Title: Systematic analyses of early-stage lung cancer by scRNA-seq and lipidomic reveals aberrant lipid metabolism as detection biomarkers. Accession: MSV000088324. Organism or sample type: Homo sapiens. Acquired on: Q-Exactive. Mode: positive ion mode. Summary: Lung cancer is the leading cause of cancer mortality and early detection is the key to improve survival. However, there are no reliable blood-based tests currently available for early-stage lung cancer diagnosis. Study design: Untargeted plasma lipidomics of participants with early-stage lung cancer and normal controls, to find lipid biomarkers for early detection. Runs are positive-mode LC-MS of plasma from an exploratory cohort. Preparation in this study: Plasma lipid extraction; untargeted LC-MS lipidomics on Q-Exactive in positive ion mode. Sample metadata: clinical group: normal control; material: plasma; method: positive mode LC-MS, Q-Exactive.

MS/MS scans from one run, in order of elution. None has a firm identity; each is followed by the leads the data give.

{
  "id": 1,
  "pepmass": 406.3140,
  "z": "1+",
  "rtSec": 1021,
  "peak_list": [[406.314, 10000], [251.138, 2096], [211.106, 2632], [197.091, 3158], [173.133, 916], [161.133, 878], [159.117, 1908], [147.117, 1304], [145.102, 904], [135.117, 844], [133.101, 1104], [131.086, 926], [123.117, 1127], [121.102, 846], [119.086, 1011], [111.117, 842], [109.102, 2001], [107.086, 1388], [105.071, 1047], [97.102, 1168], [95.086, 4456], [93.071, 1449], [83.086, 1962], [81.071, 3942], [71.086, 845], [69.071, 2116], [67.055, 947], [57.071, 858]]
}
Small ions: 123.117 C9H15+, 121.102 C9H13+, 119.086 C9H11+, 111.117 C8H15+, 109.102 C8H13+, 107.086 C8H11+, 105.071 C8H9+, 97.102 C7H13+, 95.086 C7H11+, 93.071 C7H9+, 83.086 C6H11+, 81.071 C6H9+, 71.086 C5H11+, 69.071 C5H9+, 67.055 C5H7+, 57.071 C4H9+. Candidate ion formulas, none certain: C21H44NO6+ (100% of fragment height).

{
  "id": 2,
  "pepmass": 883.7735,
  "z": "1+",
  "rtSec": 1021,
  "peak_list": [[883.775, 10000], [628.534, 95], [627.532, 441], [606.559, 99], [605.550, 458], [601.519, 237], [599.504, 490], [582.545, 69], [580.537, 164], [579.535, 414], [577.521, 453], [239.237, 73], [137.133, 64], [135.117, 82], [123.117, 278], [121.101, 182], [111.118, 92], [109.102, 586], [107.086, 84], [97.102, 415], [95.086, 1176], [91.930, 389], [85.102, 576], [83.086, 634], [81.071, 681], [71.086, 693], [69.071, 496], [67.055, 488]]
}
Likely formula C55H104O6 ([M+Na]+, ion C55H104NaO6+). Class: Glycerolipids. (p = 0.87).
Peak assignments: 67.055 = C5H7+ | 69.071 = C5H9+ | 71.086 = C5H11+ | 81.071 = C6H9+ | 83.086 = C6H11+ | 85.102 = C6H13+ | 95.086 = C7H11+ | 97.102 = C7H13+ | 107.086 = C8H11+ | 109.102 = C8H13+ | 111.118 = C8H15+ | 121.101 = C9H13+ | 123.117 = C9H15+ | 135.117 = C10H15+ | 137.133 = C10H17+ | 239.237 = C16H31O+ | 599.504 = C37H68NaO4+ | 627.532 = C39H72NaO4+ | 883.775 = C55H104NaO6+ (precursor)

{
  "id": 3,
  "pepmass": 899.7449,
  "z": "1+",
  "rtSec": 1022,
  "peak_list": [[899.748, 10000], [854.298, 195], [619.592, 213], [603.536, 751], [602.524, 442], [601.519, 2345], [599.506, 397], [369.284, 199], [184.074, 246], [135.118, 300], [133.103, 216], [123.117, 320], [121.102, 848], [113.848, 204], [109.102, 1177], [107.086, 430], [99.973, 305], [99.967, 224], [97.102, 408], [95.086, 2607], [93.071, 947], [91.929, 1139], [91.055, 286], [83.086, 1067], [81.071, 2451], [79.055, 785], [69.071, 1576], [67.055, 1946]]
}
Tentative composition C55H104KO6+.
Peak assignments: 67.055 = C5H7+ | 69.071 = C5H9+ | 79.055 = C6H7+ | 81.071 = C6H9+ | 83.086 = C6H11+ | 91.055 = C7H7+ | 93.071 = C7H9+ | 95.086 = C7H11+ | 97.102 = C7H13+ | 107.086 = C8H11+ | 109.102 = C8H13+ | 121.102 = C9H13+ | 123.117 = C9H15+ | 133.103 = C10H13+ | 135.118 = C10H15+ | 601.519 = C39H69O4+ | 603.536 = C39H71O4+ | 899.748 = C55H104KO6+ (precursor)

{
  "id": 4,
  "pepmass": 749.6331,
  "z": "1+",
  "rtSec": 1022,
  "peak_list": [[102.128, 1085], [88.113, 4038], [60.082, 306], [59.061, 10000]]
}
Tentative composition C46H86ClN2O3+. This ion alone may not settle the call. (p = 0.72).
Peak assignments: 59.061 = C2H7N2+ | 88.113 = C5H14N+ | 102.128 = C6H16N+

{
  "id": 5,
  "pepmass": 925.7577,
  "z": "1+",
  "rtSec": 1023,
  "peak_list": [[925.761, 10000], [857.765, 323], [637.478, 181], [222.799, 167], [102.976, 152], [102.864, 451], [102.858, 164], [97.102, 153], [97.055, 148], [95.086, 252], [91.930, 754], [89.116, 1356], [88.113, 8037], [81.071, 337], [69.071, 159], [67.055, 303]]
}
Tentative composition C57H106KO6+. This ion alone may not settle the call.

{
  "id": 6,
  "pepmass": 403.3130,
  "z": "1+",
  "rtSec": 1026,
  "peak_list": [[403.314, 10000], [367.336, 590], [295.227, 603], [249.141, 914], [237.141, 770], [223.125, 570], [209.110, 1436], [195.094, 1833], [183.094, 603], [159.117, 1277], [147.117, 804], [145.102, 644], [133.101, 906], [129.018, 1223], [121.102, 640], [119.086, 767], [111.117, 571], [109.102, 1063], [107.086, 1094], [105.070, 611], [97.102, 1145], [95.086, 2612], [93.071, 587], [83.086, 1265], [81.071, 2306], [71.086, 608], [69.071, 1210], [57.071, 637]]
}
Losses from the precursor: HCl to 367.336. Small ions: 111.117 C8H15+, 109.102 C8H13+, 107.086 C8H11+, 105.070 C8H9+, 97.102 C7H13+, 95.086 C7H11+, 93.071 C7H9+, 83.086 C6H11+, 81.071 C6H9+, 71.086 C5H11+, 69.071 C5H9+, 57.071 C4H9+. Candidate ion formulas, none certain: C28H39N2+ (95% of fragment height).

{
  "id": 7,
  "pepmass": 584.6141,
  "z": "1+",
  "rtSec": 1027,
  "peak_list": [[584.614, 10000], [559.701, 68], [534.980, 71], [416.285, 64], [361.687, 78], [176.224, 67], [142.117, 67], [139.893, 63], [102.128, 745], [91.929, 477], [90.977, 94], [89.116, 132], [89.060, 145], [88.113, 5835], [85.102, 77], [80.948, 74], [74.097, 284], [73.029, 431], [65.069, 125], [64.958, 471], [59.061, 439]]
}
Small ions: 102.128 C6H16N+, 88.113 C5H14N+, 73.029 C3H5O2+, 59.061 C2H7N2+. Candidate ion formulas, none certain: C41H78N+ (40% of fragment height).

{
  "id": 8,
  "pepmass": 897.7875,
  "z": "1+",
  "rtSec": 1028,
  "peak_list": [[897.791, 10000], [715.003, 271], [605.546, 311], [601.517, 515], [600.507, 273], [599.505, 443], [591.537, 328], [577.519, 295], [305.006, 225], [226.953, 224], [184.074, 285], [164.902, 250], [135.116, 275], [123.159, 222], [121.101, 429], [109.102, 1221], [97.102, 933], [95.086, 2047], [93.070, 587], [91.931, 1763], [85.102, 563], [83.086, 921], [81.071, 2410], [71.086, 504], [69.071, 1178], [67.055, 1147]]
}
Tentative composition C56H106NaO6+. (p = 0.57).
Peak assignments: 67.055 = C5H7+ | 69.071 = C5H9+ | 71.086 = C5H11+ | 81.071 = C6H9+ | 83.086 = C6H11+ | 85.102 = C6H13+ | 93.070 = C7H9+ | 95.086 = C7H11+ | 97.102 = C7H13+ | 109.102 = C8H13+ | 121.101 = C9H13+ | 599.505 = C37H68NaO4+ | 601.517 = C37H70NaO4+ | 605.546 = C37H74NaO4+ | 897.791 = C56H106NaO6+ (precursor)

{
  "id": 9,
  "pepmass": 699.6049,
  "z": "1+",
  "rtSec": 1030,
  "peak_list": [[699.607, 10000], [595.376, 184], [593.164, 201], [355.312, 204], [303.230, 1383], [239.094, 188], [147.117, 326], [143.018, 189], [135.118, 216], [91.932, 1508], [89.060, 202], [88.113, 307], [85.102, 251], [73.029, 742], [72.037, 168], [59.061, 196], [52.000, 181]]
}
Ion formula C47H80NaO2+; adduct and structure open. A better scan would help confirm this.

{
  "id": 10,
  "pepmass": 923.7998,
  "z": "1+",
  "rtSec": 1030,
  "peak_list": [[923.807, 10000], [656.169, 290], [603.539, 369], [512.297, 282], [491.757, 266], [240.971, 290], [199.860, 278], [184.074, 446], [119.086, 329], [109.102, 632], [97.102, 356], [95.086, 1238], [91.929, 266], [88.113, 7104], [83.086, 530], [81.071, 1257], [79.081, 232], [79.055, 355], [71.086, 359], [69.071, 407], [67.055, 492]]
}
Tentative composition C58H108NaO6+. A better scan would help confirm this.

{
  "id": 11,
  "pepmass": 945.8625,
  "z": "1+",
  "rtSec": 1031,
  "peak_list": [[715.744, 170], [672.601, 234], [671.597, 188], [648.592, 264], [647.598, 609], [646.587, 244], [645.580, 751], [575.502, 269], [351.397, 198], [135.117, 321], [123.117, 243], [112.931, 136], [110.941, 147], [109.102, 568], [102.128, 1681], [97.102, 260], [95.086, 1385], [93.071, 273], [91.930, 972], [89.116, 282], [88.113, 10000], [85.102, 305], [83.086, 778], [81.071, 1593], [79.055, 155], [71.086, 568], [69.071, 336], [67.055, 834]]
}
Ion formula C60H114NO6+; adduct and structure open. Class: Glycerolipids. What was isolated is the M+1 isotope of that ion. (p = 0.90)

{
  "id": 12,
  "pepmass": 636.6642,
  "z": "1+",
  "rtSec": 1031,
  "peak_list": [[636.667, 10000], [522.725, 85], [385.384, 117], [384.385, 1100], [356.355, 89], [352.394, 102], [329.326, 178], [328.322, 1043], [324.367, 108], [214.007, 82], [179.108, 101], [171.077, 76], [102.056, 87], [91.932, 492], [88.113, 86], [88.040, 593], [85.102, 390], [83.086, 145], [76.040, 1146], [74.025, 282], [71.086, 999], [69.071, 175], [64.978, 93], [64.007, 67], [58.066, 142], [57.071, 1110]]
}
Candidate ion formulas, none certain: C42H86NO2+ (85% of fragment height). Assuming C42H86NO2+: fragment formulas: 384.385 C24H50NO2+, 356.355 C22H46NO2+, 352.394 C24H50N+, 328.322 C20H42NO2+, 324.367 C22H46N+, 102.056 C4H8NO2+, 88.113 C5H14N+, 88.040 C3H6NO2+, 85.102 C6H13+, 83.086 C6H11+, 76.040 C2H6NO2+, 74.025 C2H4NO2+, 71.086 C5H11+, 69.071 C5H9+, 58.066 C3H8N+, 57.071 C4H9+.

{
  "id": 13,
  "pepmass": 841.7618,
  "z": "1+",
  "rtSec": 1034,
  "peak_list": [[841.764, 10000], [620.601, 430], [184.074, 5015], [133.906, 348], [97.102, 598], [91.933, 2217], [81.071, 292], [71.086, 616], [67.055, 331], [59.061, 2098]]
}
Small ions: 97.102 C7H13+, 81.071 C6H9+, 71.086 C5H11+, 67.055 C5H7+, 59.061 C2H7N2+.

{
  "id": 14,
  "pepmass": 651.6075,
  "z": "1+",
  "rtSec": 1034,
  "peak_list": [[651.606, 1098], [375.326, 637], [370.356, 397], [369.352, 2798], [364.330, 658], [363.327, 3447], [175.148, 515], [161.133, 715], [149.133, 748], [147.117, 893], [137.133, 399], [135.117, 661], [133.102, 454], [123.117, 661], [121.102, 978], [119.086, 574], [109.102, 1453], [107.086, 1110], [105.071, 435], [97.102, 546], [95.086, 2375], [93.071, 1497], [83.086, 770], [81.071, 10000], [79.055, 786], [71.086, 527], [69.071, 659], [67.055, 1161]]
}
Tentatively the lipid CE 18:1 (C45H78O2, [M+H]+). (p = 0.59).
Peak assignments: 67.055 = C5H7+ | 69.071 = C5H9+ | 71.086 = C5H11+ | 79.055 = C6H7+ | 81.071 = C6H9+ | 83.086 = C6H11+ | 93.071 = C7H9+ | 95.086 = C7H11+ | 97.102 = C7H13+ | 105.071 = C8H9+ | 107.086 = C8H11+ | 109.102 = C8H13+ | 119.086 = C9H11+ | 121.102 = C9H13+ | 123.117 = C9H15+ | 133.102 = C10H13+ | 135.117 = C10H15+ | 147.117 = C11H15+ | 149.133 = C11H17+ | 161.133 = C12H17+ | 175.148 = C13H19+ | 363.327 = C24H43O2+ | 369.352 = C27H45+ | 375.326 = C25H43O2+ | 651.606 = C45H79O2+ (precursor)

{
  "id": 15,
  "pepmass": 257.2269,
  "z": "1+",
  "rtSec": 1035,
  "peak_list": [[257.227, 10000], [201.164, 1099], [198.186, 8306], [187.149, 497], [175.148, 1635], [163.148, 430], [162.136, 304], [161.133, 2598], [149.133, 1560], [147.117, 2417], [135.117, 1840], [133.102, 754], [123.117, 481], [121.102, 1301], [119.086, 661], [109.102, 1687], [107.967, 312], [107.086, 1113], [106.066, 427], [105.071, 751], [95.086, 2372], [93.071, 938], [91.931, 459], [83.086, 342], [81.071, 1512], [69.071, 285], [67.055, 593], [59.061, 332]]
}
Ion formula C19H29+; adduct and structure open. (p = 0.97).
Peak assignments: 67.055 = C5H7+ | 81.071 = C6H9+ | 83.086 = C6H11+ | 93.071 = C7H9+ | 95.086 = C7H11+ | 105.071 = C8H9+ | 107.086 = C8H11+ | 109.102 = C8H13+ | 119.086 = C9H11+ | 121.102 = C9H13+ | 123.117 = C9H15+ | 133.102 = C10H13+ | 135.117 = C10H15+ | 147.117 = C11H15+ | 149.133 = C11H17+ | 161.133 = C12H17+ (loss of C7H12) | 163.148 = C12H19+ (loss of C7H10) | 175.148 = C13H19+ (loss of C6H10) | 187.149 = C14H19+ (loss of C5H10) | 201.164 = C15H21+ (loss of C4H8) | 257.227 = C19H29+ (precursor)
Structure candidates, most likely first: CC12C=CCC1C1CC=C3CCCCC3(C)C1CC2 as [M+H]+ (21%) | Androstenol, CC12C=CCC1C1CCC3CC(O)CCC3(C)C1CC2 as [M+H-H2O]+ (7%) | Androstane-3,17-diol, CC12CCC3C(CCC4CC(O)CCC43C)C1CCC2O as [M+H-2H2O]+ (6%) | CC12CCCC=C1CCC1C2CCC2(C)C(O)CCC12 as [M+H-H2O]+ (4%) | not listed (62%)

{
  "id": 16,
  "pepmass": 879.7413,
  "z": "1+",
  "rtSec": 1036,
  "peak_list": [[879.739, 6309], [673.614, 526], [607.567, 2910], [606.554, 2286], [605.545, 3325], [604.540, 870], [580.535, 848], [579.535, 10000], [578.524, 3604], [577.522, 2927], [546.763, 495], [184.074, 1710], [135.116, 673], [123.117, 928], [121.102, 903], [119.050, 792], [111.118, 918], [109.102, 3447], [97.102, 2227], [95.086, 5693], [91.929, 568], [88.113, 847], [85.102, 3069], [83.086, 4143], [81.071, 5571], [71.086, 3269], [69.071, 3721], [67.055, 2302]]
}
Likely formula C55H100O6 ([M+Na]+, ion C55H100NaO6+). Class: Glycerolipids. A better scan would help confirm this. (p = 0.75).
Peak assignments: 67.055 = C5H7+ | 69.071 = C5H9+ | 71.086 = C5H11+ | 81.071 = C6H9+ | 83.086 = C6H11+ | 85.102 = C6H13+ | 95.086 = C7H11+ | 97.102 = C7H13+ | 109.102 = C8H13+ | 111.118 = C8H15+ | 119.050 = C8H7O+ | 121.102 = C9H13+ | 123.117 = C9H15+ | 879.739 = C55H100NaO6+ (precursor)

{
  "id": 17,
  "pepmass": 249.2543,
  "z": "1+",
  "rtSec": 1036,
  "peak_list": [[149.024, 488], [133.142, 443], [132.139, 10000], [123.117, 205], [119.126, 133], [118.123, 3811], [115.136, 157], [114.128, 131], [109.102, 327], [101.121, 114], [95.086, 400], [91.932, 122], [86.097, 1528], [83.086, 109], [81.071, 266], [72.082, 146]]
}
Small ions: 132.139 C7H18NO+, 118.123 C6H16NO+.

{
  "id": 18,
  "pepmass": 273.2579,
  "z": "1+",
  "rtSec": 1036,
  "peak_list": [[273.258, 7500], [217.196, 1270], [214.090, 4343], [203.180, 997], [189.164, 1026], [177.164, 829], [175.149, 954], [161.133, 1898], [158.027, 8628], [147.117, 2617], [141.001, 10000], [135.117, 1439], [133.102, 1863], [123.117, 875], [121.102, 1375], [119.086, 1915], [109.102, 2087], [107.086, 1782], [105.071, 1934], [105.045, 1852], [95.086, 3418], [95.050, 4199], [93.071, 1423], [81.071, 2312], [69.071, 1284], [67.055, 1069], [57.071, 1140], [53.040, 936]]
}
Tentative composition C20H33+. (p = 0.74).
Peak assignments: 53.040 = C4H5+ | 57.071 = C4H9+ | 67.055 = C5H7+ | 69.071 = C5H9+ | 81.071 = C6H9+ | 93.071 = C7H9+ | 95.086 = C7H11+ | 105.071 = C8H9+ | 107.086 = C8H11+ | 109.102 = C8H13+ | 119.086 = C9H11+ | 121.102 = C9H13+ | 123.117 = C9H15+ | 133.102 = C10H13+ | 135.117 = C10H15+ | 147.117 = C11H15+ | 161.133 = C12H17+ | 175.149 = C13H19+ (loss of C7H14) | 177.164 = C13H21+ (loss of C7H12) | 189.164 = C14H21+ (loss of C6H12) | 203.180 = C15H23+ (loss of C5H10) | 217.196 = C16H25+ (loss of C4H8) | 273.258 = C20H33+ (precursor)

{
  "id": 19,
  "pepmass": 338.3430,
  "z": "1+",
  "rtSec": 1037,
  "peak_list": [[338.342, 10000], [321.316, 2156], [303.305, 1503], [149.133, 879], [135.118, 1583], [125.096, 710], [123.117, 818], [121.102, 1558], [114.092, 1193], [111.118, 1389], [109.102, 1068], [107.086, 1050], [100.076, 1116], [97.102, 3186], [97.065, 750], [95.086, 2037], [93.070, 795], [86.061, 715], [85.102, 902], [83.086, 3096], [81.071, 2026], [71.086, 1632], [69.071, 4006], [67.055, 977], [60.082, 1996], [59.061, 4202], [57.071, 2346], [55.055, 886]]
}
Likely formula C22H43NO ([M+H]+, ion C22H44NO+). (p = 0.80).
Peak assignments: 55.055 = C4H7+ | 57.071 = C4H9+ | 60.082 = C3H10N+ | 67.055 = C5H7+ | 69.071 = C5H9+ | 71.086 = C5H11+ | 81.071 = C6H9+ | 83.086 = C6H11+ | 85.102 = C6H13+ | 86.061 = C4H8NO+ | 93.070 = C7H9+ | 95.086 = C7H11+ | 97.065 = C6H9O+ | 97.102 = C7H13+ | 100.076 = C5H10NO+ | 107.086 = C8H11+ | 109.102 = C8H13+ | 111.118 = C8H15+ | 114.092 = C6H12NO+ | 121.102 = C9H13+ | 123.117 = C9H15+ | 125.096 = C8H13O+ | 135.118 = C10H15+ | 149.133 = C11H17+ | 303.305 = C22H39+ (loss of H2O + NH3) | 321.316 = C22H41O+ (loss of NH3) | 338.342 = C22H44NO+ (precursor)
